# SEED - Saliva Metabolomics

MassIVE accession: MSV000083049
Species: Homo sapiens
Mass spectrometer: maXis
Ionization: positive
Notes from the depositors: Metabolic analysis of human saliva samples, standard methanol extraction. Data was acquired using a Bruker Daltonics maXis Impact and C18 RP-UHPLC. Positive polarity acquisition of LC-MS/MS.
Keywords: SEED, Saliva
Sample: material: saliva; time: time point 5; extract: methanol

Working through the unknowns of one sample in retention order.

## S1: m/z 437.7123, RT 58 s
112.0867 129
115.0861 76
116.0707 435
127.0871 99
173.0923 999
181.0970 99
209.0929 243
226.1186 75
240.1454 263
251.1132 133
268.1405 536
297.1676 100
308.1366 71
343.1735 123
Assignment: Small ions: 116.0707 C5H10NO2+, 115.0861 C5H11N2O+.

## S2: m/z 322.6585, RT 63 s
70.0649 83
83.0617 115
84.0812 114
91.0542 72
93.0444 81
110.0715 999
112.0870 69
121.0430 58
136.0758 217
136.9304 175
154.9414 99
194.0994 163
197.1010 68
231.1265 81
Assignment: Small ions: 84.0812 C5H10N+, 83.0617 C4H7N2+, 70.0649 C4H8N+.

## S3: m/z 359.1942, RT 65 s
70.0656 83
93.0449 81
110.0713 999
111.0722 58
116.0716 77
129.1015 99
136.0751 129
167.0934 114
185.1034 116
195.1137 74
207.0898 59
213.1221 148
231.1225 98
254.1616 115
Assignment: Small ions: 116.0716 C5H10NO2+, 70.0656 C4H8N+. Candidate ion formulas, none certain: C20H27N2O4+ (score 0.27, explains 89%).

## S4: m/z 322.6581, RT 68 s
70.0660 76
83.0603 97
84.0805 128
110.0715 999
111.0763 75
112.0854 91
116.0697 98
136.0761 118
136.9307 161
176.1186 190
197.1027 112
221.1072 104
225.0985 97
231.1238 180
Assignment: Small ions: 116.0697 C5H10NO2+, 84.0805 C5H10N+, 70.0660 C4H8N+.

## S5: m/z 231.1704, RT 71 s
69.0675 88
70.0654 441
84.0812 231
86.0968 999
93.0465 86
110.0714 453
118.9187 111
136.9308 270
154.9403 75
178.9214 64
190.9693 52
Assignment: Best ion formula, uncertain: C11H23N2O3+. Likely class: Carboxylic acids and derivatives. Confidence 0.60.
Peaks:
- 86.0968 C5H12N+
- 84.0812 C5H10N+
- 70.0654 C4H8N+

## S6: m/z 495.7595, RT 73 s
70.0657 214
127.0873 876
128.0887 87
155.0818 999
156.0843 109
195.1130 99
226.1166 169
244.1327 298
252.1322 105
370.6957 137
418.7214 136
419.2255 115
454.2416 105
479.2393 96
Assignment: Small ions: 70.0657 C4H8N+. Possible markers: 70.0657 (proline immonium).

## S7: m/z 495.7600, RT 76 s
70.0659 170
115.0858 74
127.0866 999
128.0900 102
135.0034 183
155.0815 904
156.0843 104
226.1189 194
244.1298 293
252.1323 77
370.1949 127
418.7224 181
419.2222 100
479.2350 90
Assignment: Small ions: 115.0858 C5H11N2O+, 70.0659 C4H8N+. Possible markers: 70.0659 (proline immonium).

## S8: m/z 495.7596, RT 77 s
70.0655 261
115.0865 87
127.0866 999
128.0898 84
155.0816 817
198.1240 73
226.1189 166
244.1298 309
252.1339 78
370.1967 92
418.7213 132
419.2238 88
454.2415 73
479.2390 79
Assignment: Small ions: 115.0865 C5H11N2O+, 70.0655 C4H8N+. Possible markers: 70.0655 (proline immonium).

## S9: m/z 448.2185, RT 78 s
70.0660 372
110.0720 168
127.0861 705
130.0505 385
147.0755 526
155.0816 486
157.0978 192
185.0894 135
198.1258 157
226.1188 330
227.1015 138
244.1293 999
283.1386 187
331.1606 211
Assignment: Best ion formula, uncertain: C21H30N5O6+. Another ion of the same compound would help confirm this. Confidence 0.83.
Peaks:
- 331.1606 C13H23N4O6+
- 283.1386 C12H19N4O4+
- 244.1293 C10H18N3O4+
- 227.1015 C10H15N2O4+
- 226.1188 C10H16N3O3+
- 198.1258 C14H16N+
- 157.0978 C7H13N2O2+
- 155.0816 C7H11N2O2+
- 147.0755 C5H11N2O3+
- 130.0505 C5H8NO3+
- 127.0861 C6H11N2O+
- 110.0720 C5H8N3+
- 70.0660 C4H8N+

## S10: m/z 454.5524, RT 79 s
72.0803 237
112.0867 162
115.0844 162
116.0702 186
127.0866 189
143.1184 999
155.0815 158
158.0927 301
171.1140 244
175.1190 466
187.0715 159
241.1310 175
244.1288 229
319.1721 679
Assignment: Small ions: 116.0702 C5H10NO2+, 72.0803 C4H10N+.

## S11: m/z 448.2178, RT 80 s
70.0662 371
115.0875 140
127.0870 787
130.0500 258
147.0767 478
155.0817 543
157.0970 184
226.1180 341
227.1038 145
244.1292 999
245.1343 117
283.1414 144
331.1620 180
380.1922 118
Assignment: Best ion formula, uncertain: C21H30N5O6+. Another ion of the same compound would help confirm this. Confidence 0.76.
Peaks:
- 380.1922 C17H26N5O5+ loss of C4H4O
- 244.1292 C10H18N3O4+
- 226.1180 C10H16N3O3+
- 157.0970 C7H13N2O2+
- 155.0817 C7H11N2O2+
- 147.0767 C5H11N2O3+
- 130.0500 C5H8NO3+
- 127.0870 C6H11N2O+
- 115.0875 C5H11N2O+
- 70.0662 C4H8N+

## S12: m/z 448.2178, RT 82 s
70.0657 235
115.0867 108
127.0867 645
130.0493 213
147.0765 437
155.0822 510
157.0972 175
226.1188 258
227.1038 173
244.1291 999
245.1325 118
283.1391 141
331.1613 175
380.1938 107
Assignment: Best ion formula, uncertain: C21H30N5O6+. Another ion of the same compound would help confirm this. Confidence 0.88.
Peaks:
- 380.1938 C17H26N5O5+ loss of C4H4O
- 283.1391 C12H19N4O4+
- 244.1291 C10H18N3O4+
- 226.1188 C10H16N3O3+
- 157.0972 C7H13N2O2+
- 155.0822 C7H11N2O2+
- 147.0765 C5H11N2O3+
- 130.0493 C5H8NO3+
- 127.0867 C6H11N2O+
- 115.0867 C5H11N2O+
- 70.0657 C4H8N+

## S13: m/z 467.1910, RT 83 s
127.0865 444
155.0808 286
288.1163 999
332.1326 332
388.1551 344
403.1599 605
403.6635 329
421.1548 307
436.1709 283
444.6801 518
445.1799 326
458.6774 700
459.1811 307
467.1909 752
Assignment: Unassigned.

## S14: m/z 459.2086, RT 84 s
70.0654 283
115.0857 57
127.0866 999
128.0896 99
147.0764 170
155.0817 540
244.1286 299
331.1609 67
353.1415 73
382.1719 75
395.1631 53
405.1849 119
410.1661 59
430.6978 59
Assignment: Small ions: 115.0857 C5H11N2O+, 70.0654 C4H8N+. Possible markers: 70.0654 (proline immonium).

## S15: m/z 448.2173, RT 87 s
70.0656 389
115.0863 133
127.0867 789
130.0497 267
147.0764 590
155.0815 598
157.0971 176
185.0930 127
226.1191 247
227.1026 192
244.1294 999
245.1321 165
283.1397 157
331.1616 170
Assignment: Best ion formula, uncertain: C21H30N5O6+. Another ion of the same compound would help confirm this. Confidence 0.61.
Peaks:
- 283.1397 C12H19N4O4+
- 244.1294 C10H18N3O4+
- 227.1026 C10H15N2O4+
- 226.1191 C10H16N3O3+
- 185.0930 C8H13N2O3+
- 157.0971 C7H13N2O2+
- 155.0815 C7H11N2O2+
- 147.0764 C5H11N2O3+
- 130.0497 C5H8NO3+
- 127.0867 C6H11N2O+
- 115.0863 C5H11N2O+
- 70.0656 C4H8N+

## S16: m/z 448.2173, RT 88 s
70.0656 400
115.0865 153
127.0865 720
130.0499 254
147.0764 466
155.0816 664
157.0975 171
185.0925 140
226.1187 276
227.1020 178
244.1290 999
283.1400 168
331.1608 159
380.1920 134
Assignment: Best ion formula, uncertain: C21H30N5O6+. Another ion of the same compound would help confirm this. Confidence 0.62.
Peaks:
- 380.1920 C17H26N5O5+ loss of C4H4O
- 283.1400 C12H19N4O4+
- 244.1290 C10H18N3O4+
- 227.1020 C10H15N2O4+
- 226.1187 C10H16N3O3+
- 185.0925 C8H13N2O3+
- 157.0975 C7H13N2O2+
- 155.0816 C7H11N2O2+
- 147.0764 C5H11N2O3+
- 130.0499 C5H8NO3+
- 127.0865 C6H11N2O+
- 115.0865 C5H11N2O+
- 70.0656 C4H8N+

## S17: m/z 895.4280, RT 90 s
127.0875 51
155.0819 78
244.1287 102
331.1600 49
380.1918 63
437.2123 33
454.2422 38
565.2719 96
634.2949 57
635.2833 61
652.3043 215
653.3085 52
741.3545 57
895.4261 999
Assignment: Unassigned.

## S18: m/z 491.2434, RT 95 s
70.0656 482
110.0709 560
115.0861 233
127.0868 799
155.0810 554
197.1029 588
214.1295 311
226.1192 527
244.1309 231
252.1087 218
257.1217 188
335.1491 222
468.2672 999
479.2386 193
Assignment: Small ions: 115.0861 C5H11N2O+, 70.0656 C4H8N+. Possible markers: 70.0656 (proline immonium).

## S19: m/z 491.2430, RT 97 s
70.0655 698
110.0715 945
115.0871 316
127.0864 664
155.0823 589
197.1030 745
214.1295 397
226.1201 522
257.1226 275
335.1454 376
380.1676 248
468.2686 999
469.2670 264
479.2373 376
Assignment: Small ions: 115.0871 C5H11N2O+, 70.0655 C4H8N+. Possible markers: 70.0655 (proline immonium).

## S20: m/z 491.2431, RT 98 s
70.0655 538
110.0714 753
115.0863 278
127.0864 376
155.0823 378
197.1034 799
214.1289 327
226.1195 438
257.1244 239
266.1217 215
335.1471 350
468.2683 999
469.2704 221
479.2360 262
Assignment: Small ions: 115.0863 C5H11N2O+, 70.0655 C4H8N+. Possible markers: 70.0655 (proline immonium).

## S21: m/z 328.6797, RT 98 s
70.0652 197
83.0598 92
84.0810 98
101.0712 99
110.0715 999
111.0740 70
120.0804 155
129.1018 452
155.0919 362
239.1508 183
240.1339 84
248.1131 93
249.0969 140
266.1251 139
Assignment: Small ions: 101.0712 C4H9N2O+, 84.0810 C5H10N+, 70.0652 C4H8N+. Possible markers: 70.0652 (proline immonium).

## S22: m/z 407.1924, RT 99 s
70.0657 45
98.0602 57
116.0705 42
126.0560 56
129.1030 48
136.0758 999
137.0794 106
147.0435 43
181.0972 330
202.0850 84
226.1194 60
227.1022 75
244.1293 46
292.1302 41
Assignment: Tentatively Tyr-Gln-Pro, NC(=O)CCC(NC(=O)C(N)Cc1ccc(O)cc1)C(=O)N1CCCC1C(=O)O or a related isomer (C19H26N4O6, [M+H]+). Confidence 0.56.
Chance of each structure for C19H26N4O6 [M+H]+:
- Tyr-Gln-Pro, NC(=O)CCC(NC(=O)C(N)Cc1ccc(O)cc1)C(=O)N1CCCC1C(=O)O (0.56)
- something else (0.44)
Peaks:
- 292.1302 C14H18N3O4+
- 244.1293 C10H18N3O4+
- 227.1022 C10H15N2O4+
- 226.1194 C10H16N3O3+
- 202.0850 C12H12NO2+
- 181.0972 C9H13N2O2+
- 147.0435 C9H7O2+
- 136.0758 C8H10NO+
- 126.0560 C6H8NO2+
- 116.0705 C5H10NO2+
- 98.0602 C5H8NO+
- 70.0657 C4H8N+

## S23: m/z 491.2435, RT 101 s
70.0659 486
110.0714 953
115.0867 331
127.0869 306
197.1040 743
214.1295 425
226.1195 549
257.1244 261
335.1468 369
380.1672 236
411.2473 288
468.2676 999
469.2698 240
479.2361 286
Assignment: Small ions: 115.0867 C5H11N2O+, 70.0659 C4H8N+. Possible markers: 70.0659 (proline immonium).

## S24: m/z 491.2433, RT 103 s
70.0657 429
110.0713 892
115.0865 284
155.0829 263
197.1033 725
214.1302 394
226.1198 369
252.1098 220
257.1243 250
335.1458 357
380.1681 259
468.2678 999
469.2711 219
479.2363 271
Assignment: Small ions: 115.0865 C5H11N2O+, 70.0657 C4H8N+. Possible markers: 70.0657 (proline immonium).

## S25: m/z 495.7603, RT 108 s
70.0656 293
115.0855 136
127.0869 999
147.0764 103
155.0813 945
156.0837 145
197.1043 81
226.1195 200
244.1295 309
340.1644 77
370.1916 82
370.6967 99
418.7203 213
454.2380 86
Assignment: Small ions: 115.0855 C5H11N2O+, 70.0656 C4H8N+. Possible markers: 70.0656 (proline immonium).

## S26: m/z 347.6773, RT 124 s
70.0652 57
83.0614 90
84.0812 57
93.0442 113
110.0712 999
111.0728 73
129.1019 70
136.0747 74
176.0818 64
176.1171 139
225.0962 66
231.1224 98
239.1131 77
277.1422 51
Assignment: Small ions: 84.0812 C5H10N+, 83.0614 C4H7N2+, 70.0652 C4H8N+.

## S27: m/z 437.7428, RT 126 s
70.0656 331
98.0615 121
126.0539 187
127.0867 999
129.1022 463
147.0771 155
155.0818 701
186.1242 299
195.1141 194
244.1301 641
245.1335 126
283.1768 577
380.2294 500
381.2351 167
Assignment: Small ions: 98.0615 C5H8NO+, 70.0656 C4H8N+. Possible markers: 70.0656 (proline immonium).

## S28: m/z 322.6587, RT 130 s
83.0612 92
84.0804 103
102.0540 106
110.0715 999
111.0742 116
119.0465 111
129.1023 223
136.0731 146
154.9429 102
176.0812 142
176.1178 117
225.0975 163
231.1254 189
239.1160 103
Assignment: Small ions: 102.0540 C4H8NO2+, 84.0804 C5H10N+, 83.0612 C4H7N2+.

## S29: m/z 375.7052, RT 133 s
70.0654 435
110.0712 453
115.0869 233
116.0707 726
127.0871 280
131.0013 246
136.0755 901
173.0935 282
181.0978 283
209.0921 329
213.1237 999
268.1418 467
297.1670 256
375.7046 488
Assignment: Small ions: 116.0707 C5H10NO2+, 115.0869 C5H11N2O+, 70.0654 C4H8N+. Possible markers: 70.0654 (proline immonium).
